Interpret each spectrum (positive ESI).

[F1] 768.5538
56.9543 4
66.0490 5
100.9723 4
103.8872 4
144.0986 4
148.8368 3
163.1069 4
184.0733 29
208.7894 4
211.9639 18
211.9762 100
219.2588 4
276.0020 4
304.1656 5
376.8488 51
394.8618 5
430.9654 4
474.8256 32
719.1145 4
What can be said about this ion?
Ion formula probably C43H79NO8P+. Retention 193 s.

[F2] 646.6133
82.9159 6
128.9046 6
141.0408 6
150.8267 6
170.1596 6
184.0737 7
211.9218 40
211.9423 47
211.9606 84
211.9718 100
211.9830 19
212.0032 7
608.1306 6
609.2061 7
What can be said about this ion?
Reads as inorganic or metal-containing ion. Retention 225 s.

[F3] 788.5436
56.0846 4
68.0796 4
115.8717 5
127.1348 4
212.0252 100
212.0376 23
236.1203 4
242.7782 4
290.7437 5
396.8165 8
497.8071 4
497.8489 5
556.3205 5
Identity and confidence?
Ion formula probably C42H79NO10P+. Class: Glycerophospholipids. Retention 8 s.

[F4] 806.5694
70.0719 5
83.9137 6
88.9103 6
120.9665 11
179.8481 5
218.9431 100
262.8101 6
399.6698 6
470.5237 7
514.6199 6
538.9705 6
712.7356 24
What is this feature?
Ion formula probably C46H81NO8P+. Some main peaks are unassigned, so the spectrum may be mixed. Retention 83 s.

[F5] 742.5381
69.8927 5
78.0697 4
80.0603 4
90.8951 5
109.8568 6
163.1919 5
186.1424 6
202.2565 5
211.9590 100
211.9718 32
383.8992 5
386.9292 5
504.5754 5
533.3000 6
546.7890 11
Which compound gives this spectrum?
Formula candidates: C41H77NO8P+ (score 0.12, explains 34%). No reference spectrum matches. Retention 304 s.

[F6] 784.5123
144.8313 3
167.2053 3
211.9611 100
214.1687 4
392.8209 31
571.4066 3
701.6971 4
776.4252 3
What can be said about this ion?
Ion formula probably C42H75NO10P+. Retention 299 s.

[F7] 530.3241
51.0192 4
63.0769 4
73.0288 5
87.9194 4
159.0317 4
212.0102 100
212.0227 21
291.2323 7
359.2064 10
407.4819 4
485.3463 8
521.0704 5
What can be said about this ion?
Low-mass fragments fit 73.0288 C3H5O2+. Formula candidates: C27H49NO7P+ (score 0.38, explains 60%). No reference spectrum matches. Retention 31 s.

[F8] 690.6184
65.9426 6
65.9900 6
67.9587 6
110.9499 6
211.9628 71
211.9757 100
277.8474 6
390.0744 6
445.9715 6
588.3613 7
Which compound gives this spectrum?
Reads as inorganic or metal-containing ion. Retention 186 s.

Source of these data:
Organism or sample type: Saccharomyces cerevisiae
Mass spectrometer: Q Exactive
Study design: Targeted lipidomics validation of LipidCreator transition lists in a yeast lipid matrix. Target lipids were spiked into Saccharomyces cerevisiae extract alongside decoy lipids to assess true and false identifications. No experimental group comparison is designed.
This injection: method: LC-MS PRM, Q Exactive HF, C18 reverse phase; material: yeast lipid extract spiked with target lipid standards
Data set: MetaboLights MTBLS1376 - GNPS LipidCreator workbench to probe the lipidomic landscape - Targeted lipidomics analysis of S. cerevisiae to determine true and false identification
